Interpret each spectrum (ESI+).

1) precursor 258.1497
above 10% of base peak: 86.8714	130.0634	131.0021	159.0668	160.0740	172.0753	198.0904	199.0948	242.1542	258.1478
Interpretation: Likely formula C16H19NO2 ([M+H]+, ion C16H20NO2+). Some main peaks are unassigned, so the spectrum may be mixed. Retention 4.0 min.

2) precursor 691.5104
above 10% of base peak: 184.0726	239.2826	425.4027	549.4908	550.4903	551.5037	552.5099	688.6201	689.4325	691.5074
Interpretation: Tentative composition C39H72NaO8+. The call may need more than this one scan. Retention 9.6 min.

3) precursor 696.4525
above 10% of base peak: 129.0556 [C6H9O3+]	135.1160 [C10H15+]	153.0555 [C8H9O3+]	153.1275 [C10H17O+]	163.1464	171.1379 [C10H19O2+]	181.1595 [C12H21O+]	182.1628	199.1692 [C12H23O2+]	217.1772
Interpretation: Tentative composition C34H66NO13+. Likely class: Fatty Acyls. Retention 7.6 min.

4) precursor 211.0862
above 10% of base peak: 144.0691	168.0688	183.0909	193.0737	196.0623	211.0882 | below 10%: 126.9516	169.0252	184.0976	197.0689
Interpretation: Neutral losses: CO to 183.0909. Ranked ion formulas (unconfirmed): C13H11N2O+, score 0.95. If right, neutral C13H10N2O, [M+H]+. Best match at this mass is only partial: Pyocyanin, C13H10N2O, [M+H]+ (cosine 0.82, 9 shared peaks). Retention 0.5 min.

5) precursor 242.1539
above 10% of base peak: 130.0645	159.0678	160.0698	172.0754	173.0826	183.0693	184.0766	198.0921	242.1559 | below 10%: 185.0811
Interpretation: Ranked ion formulas (unconfirmed): C16H20NO+, score 0.92. If right, neutral C16H19NO, [M+H]+. Under C16H20NO+: fragment formulas: 198.0921 C13H12NO+, 184.0766 C12H10NO+, 172.0754 C11H10NO+, 130.0645 C9H8N+. Retention 5.3 min.

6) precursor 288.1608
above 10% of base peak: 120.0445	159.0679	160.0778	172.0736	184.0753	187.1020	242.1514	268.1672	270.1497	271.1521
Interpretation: Likely formula C17H21NO3 ([M+H]+, ion C17H22NO3+). Some main peaks are unassigned, so the spectrum may be mixed. Retention 4.3 min.

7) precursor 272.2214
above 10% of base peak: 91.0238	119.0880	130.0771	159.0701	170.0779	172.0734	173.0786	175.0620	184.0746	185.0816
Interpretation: Tentative composition C15H30NO3+. Some main peaks are unassigned, so the spectrum may be mixed. Retention 6.7 min.

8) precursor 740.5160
above 10% of base peak: 111.1338	135.1169 [C10H15+]	149.1325 [C11H17+]	164.0093	577.5145	578.5158	599.4980 [C37H68NaO4+]	737.4559	738.4754	740.5103
Interpretation: Tentative composition C39H76NNaO8P+. A better scan would help confirm this. Retention 12.6 min.

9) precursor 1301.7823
above 10% of base peak: 111.8961	171.1390 [C10H19O2+]	175.0611 [C7H11O5+]	239.0991	293.1227 [C12H21O8+]	341.2686 [C20H37O4+]	359.2794 [C20H39O5+]	360.2853	361.2891 [C27H37+]	403.1586 [C18H27O10+]
Interpretation: Likely formula C64H116O26 ([M+H]+, ion C64H117O26+). A better scan would help confirm this. Retention 7.0 min.

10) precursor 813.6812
above 10% of base peak: 184.0739 [C5H15NO4P+]	185.0789	381.2980 | below 10%: 175.1320 [C9H19O3+]	184.9477	239.1105	382.3097	455.3084	813.6755 [precursor]
Interpretation: Likely the lipid SM 42:2;O2 (C47H93N2O6P, [M+H]+). Retention 9.2 min.

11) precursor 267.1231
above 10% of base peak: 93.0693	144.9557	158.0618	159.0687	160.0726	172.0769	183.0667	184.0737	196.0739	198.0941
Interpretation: No annotation. Retention 5.7 min.

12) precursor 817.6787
above 10% of base peak: 184.0735 [C5H15NO4P+]	675.6166	817.6667 | below 10%: 155.1025	186.0763	187.9485	219.1711 [C10H23N2O3+]	339.3182	675.6889	676.6534
Interpretation: Tentative composition C46H94N2O7P+. Retention 8.3 min.

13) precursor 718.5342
above 10% of base peak: 184.0734 [C5H15NO4P+]	239.2383 [C16H31O+]	245.0333	265.2513 [C18H33O+]	308.3002	525.2302	575.5043 [C37H67O4+]	576.5040	577.5204 [C37H69O4+]	578.5176 [C36H68NO4+]
Interpretation: Tentative composition C39H77NO8P+. Likely class: Glycerophospholipids. Retention 7.6 min.

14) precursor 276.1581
above 10% of base peak: 115.0551 [C9H7+]	146.0596 [C9H8NO+]	147.0682	149.0646	175.0618	176.0694 [C10H10NO2+]	188.0711 [C11H10NO2+]	202.0867 [C12H12NO2+]	274.1779	274.2766
Interpretation: Tentative composition C16H22NO3+. Retention 9.8 min.

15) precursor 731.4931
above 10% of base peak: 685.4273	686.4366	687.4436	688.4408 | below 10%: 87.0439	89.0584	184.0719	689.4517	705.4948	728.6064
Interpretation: Neutral losses: C2H7N to 686.4366. Small ions: 89.0584 C4H9O2+, 87.0439 C4H7O2+. Retention 13.0 min.

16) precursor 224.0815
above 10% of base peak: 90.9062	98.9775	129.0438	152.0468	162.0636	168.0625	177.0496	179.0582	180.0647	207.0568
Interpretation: Tentative composition C13H10N3O+. Some main peaks are unassigned, so the spectrum may be mixed. Retention 4.3 min.

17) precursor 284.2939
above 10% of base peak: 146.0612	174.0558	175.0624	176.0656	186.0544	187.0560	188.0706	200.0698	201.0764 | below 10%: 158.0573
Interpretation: Tentative composition C18H38NO+. A better scan would help confirm this. Some main peaks are unassigned, so the spectrum may be mixed. Retention 9.9 min.

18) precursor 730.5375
above 10% of base peak: 101.0708	157.1241	177.1183	184.0735 [C5H15NO4P+]	242.2806	427.2575	553.3821 [C28H58O8P+]	573.5607 [C39H73O2+]	589.5194 [C38H69O4+]	591.5381 [C38H71O4+]
Interpretation: Tentative composition C40H77NO8P+. Likely class: Glycerophospholipids. Retention 10.9 min.

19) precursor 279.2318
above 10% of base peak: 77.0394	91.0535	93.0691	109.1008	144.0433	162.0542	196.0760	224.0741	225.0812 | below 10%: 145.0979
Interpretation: Tentative composition C18H31O2+. Some main peaks are unassigned, so the spectrum may be mixed. Retention 5.9 min.

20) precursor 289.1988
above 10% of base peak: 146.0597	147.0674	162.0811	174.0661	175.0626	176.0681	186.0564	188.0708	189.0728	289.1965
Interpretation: Tentative composition C18H26NO2+. The selected precursor is its M+1 isotope peak. Retention 9.2 min.

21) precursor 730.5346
above 10% of base peak: 87.0474	184.0722 [C5H15NO4P+]	185.0783	589.5129	590.5191 | below 10%: 125.1326 [C9H17+]	131.0673	591.5089 [C34H72O5P+]	686.4421	728.6212
Interpretation: Tentative composition C40H77NO8P+. Likely class: Glycerophospholipids. Retention 10.3 min.

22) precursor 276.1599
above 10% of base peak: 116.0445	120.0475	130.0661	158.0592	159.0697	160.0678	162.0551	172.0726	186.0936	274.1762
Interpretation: Likely formula C16H21NO3 ([M+H]+, ion C16H22NO3+). Some main peaks are unassigned, so the spectrum may be mixed. Retention 5.9 min.

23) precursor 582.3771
above 10% of base peak: 98.9876	109.0983	217.1045	245.0364 [C13H10O3P+]	264.2734	297.3008	311.2951 [C20H39O2+]	397.3674 [C25H49O3+]	467.3605	514.2347
Interpretation: A weak lead: PS O-22:0, C28H56NO9P, [M+H]+. Retention 8.8 min.

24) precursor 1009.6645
above 10% of base peak: 135.1187	153.1287 [C10H17O+]	154.1309	171.1372 [C10H19O2+]	189.1482 [C10H21O3+]	281.1659	295.1209	341.2710 [C20H37O4+]	359.2763	575.4951
Interpretation: Tentative composition C52H97O18+. A better scan would help confirm this. Retention 7.4 min.
Ranked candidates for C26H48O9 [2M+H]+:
  Rha-C10-C10, CCCCCCCC(CC(=O)O)OC(=O)CC(CCCCCCC)OC1OC(C)C(O)C(O)C1O 30%
  other 70%

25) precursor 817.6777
above 10% of base peak: 184.0733 [C5H15NO4P+]	185.0770	577.5203 [C37H69O4+] | below 10%: 87.0438 [C4H7O2+]	98.9815	146.1667	164.0105 [C4H7NO4P+]	632.5668	760.5868	762.4979
Interpretation: Tentative composition C46H94N2O7P+. Likely class: Glycerophospholipids. Retention 9.3 min.

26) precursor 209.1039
above 10% of base peak: 124.0847	125.0908	150.0654 [C7H8N3O+]	150.1162	168.0678	169.0747	183.0971	196.0632 | below 10%: 104.0586	148.0840
Interpretation: Tentative composition C9H13N4O2+. A better scan would help confirm this. Retention 12.3 min.

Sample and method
Organism listed for the study: Homo sapiens
Acquired on: maXis
Preparation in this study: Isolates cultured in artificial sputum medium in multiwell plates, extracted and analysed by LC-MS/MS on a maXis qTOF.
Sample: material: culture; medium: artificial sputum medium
Title: CF Strains ASM Media
MassIVE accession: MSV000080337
